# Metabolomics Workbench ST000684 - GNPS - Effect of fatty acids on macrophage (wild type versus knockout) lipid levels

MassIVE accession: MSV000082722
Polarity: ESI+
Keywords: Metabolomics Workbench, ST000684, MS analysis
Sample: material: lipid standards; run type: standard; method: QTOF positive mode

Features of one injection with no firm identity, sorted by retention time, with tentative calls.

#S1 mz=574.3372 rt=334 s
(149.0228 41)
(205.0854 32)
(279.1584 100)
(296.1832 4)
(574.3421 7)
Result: Formula candidates: C32H48NO8+ (score 0.12, explains 96%). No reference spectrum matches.

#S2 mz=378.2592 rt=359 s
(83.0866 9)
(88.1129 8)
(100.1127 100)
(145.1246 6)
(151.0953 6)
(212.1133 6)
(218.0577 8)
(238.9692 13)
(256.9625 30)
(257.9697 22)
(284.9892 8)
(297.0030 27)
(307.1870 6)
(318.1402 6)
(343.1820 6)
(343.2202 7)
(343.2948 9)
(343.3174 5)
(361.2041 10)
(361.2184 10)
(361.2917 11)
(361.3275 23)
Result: Fragments with one fitting formula: 100.1127 C6H14N+, 88.1129 C5H14N+, 83.0866 C6H11+. Formula: undetermined. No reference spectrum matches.

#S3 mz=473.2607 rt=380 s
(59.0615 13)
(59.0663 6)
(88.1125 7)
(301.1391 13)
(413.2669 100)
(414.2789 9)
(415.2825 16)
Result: Fragments with one fitting formula: 88.1125 C5H14N+, 59.0615 C2H7N2+. Formula: undetermined. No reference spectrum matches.

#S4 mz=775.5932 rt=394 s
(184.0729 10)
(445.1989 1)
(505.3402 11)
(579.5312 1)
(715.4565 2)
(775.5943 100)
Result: Tentative composition C42H84N2O8P+.

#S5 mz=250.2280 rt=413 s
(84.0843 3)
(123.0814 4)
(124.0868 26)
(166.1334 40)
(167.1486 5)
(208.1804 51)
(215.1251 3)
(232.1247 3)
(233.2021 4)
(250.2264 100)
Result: Ion C15H28N3+, likely [M+H]+ of C15H27N3; structure open.
Assigned peaks: 250.2264 precursor; 233.2021 C15H25N2+ (NH3 lost); 208.1804 C12H22N3+ (C3H6 lost); 166.1334 C9H16N3+ (C6H12 lost); 124.0868 C6H10N3+

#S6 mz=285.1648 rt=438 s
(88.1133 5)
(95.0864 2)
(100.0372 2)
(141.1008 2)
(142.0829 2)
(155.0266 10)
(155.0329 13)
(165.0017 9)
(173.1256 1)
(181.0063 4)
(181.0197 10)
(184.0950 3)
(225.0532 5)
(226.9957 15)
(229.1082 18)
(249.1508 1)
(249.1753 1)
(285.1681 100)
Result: Fragments with one fitting formula: 95.0864 C7H11+, 88.1133 C5H14N+. Formula: undetermined. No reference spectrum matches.

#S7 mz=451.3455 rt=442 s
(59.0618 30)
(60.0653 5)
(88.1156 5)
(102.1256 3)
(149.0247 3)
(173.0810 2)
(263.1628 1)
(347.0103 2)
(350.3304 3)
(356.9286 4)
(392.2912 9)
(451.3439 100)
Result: Fragments with one fitting formula: 102.1256 C6H16N+, 59.0618 C2H7N2+. Formula: undetermined. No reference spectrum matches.

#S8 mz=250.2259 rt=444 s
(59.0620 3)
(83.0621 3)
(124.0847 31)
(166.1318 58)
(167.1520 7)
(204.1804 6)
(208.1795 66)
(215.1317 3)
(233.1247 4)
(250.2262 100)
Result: Ion C15H28N3+, likely [M+H]+ of C15H27N3; structure open.
Assigned peaks: 250.2262 precursor; 208.1795 C12H22N3+ (C3H6 lost); 167.1520 C10H19N2+ (C5H9N lost); 166.1318 C9H16N3+ (C6H12 lost); 124.0847 C6H10N3+

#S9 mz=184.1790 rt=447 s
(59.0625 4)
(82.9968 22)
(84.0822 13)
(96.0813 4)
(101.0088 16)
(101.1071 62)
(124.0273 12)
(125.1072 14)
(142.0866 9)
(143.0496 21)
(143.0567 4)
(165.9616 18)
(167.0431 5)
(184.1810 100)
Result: Tentative composition C10H22N3+. A better scan would help confirm this.

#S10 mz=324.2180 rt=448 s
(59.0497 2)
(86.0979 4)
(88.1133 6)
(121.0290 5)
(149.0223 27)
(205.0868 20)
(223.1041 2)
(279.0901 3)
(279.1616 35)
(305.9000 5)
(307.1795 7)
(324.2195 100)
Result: Tentative composition C18H30NO4+. A better scan would help confirm this.

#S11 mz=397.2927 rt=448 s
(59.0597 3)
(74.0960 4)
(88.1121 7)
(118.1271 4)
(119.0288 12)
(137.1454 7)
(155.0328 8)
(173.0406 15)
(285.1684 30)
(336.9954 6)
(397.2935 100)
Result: Fragments with one fitting formula: 88.1121 C5H14N+, 74.0960 C4H12N+, 59.0597 C2H7N2+. Formula: undetermined. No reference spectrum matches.

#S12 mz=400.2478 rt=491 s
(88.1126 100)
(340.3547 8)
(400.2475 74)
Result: Fragments with one fitting formula: 88.1126 C5H14N+. Formula candidates: C24H34NO4+ (score 0.32, explains 46%). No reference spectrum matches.

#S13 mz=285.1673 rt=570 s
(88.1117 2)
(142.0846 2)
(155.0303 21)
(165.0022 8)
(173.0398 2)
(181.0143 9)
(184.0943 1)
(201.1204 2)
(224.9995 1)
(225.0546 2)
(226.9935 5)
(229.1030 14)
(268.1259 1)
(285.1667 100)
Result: Precursor loses C4H8 to 229.1030. Fragments with one fitting formula: 88.1117 C5H14N+. Formula: undetermined. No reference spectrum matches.

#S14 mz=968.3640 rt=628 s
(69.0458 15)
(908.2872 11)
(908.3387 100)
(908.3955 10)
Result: Precursor loses C2H4O2 to 908.3387. Fragments with one fitting formula: 69.0458 C3H5N2+. Formula: undetermined. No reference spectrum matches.

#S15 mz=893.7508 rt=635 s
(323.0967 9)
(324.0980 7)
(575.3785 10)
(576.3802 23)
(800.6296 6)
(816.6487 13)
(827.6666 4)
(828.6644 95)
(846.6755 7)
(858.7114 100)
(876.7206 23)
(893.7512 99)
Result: Composition C56H102NaO6+; not identified further. This ion alone may not settle the call.

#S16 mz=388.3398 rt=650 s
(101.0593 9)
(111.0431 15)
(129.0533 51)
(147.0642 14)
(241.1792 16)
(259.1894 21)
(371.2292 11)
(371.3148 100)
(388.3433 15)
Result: Likely Di(2-ethylhexyl) adipate, CCCCC(CC)COC(=O)CCCCC(=O)OCC(CC)CCCC (C22H42O4, [M+NH4]+).
Structure candidates for C22H42O4 [M+NH4]+, most likely first: Di(2-ethylhexyl) adipate, CCCCC(CC)COC(=O)CCCCC(=O)OCC(CC)CCCC: 0.85; Dioctyl adipate, CCCCCCCCOC(=O)CCCCC(=O)OCCCCCCCC: 0.07; not listed: 0.08
Assigned peaks: 388.3433 precursor; 371.3148 C22H43O4+ (NH3 lost); 259.1894 C14H27O4+ from *OC(=O)CCCCC(=O)OCC(CC)CCCC; 147.0642 C6H11O4+; 129.0533 C6H9O3+; 111.0431 C6H7O2+; 101.0593 C5H9O2+

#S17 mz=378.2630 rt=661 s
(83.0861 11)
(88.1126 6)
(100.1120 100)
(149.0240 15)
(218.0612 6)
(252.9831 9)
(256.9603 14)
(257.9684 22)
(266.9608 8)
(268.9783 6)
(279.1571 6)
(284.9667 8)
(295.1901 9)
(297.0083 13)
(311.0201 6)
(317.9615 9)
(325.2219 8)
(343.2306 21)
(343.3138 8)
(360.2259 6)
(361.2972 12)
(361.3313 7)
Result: Fragments with one fitting formula: 100.1120 C6H14N+, 88.1126 C5H14N+, 83.0861 C6H11+. Formula candidates: C22H36NO4+ (score 0.14, explains 43%). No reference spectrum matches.

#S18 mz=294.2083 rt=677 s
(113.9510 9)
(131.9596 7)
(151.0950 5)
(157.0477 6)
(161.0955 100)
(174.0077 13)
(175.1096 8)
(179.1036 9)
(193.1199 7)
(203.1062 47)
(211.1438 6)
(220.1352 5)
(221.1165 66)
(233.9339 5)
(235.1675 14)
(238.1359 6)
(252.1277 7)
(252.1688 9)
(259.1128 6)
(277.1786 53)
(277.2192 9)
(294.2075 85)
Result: Precursor loses NH3 to 277.1786. Formula candidates: C17H28NO3+ (score 0.66, explains 53%). If C17H28NO3+: fragment formulas: 277.1786 C17H25O3+, 235.1675 C15H23O2+, 221.1165 C13H17O3+, 193.1199 C12H17O2+, 179.1036 C11H15O2+, 175.1096 C12H15O+, 161.0955 C11H13O+. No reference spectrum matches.

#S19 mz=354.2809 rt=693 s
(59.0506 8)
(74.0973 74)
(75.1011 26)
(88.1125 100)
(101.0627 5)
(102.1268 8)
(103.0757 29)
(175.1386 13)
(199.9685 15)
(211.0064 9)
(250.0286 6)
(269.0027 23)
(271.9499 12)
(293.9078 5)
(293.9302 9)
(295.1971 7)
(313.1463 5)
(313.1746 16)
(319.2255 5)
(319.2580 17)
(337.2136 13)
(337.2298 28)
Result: Fragments with one fitting formula: 102.1268 C6H16N+, 88.1125 C5H14N+, 74.0973 C4H12N+, 59.0506 C3H7O+. Formula candidates: C24H36NO+ (score 0.24, explains 32%). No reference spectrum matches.

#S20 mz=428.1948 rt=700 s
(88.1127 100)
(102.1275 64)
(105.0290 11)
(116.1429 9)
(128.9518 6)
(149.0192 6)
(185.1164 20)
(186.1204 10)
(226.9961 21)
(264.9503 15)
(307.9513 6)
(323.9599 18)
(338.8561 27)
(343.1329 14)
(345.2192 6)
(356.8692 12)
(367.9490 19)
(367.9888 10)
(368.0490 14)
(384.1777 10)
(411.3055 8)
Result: Fragments with one fitting formula: 116.1429 C7H18N+, 102.1275 C6H16N+, 88.1127 C5H14N+. Formula: undetermined. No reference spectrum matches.

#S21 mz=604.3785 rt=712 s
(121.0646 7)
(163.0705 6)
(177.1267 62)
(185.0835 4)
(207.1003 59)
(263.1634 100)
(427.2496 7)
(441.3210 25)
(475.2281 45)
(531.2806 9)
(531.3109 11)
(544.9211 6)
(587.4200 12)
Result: Tentatively Cc1cc(CCC(=O)OCCOCCOCCOC(=O)CCc2cc(C)c(O)c(C(C)(C)C)c2)cc(C(C)(C)C)c1O (C34H50O8, [M+NH4]+). Likely class: Benzene and substituted derivatives.
Structure candidates for C34H50O8 [M+NH4]+, most likely first: Cc1cc(CCC(=O)OCCOCCOCCOC(=O)CCc2cc(C)c(O)c(C(C)(C)C)c2)cc(C(C)(C)C)c1O: 0.58; Cc1cc(O)c(C(C)(C)C)cc1CCC(=O)OCCOCCOCCOC(=O)CCc1cc(C(C)(C)C)c(O)cc1C: 0.05; not listed: 0.37
Assigned peaks: 475.2281 C26H35O8+; 441.3210 C25H45O6+; 427.2496 C26H35O5+; 263.1634 C16H23O3+; 207.1003 C12H15O3+; 177.1267 C12H17O+; 121.0646 C8H9O+

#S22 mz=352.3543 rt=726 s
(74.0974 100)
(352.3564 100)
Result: Fragments with one fitting formula: 74.0974 C4H12N+. Formula candidates: C23H46NO+ (score 0.43, explains 84%). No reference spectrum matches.
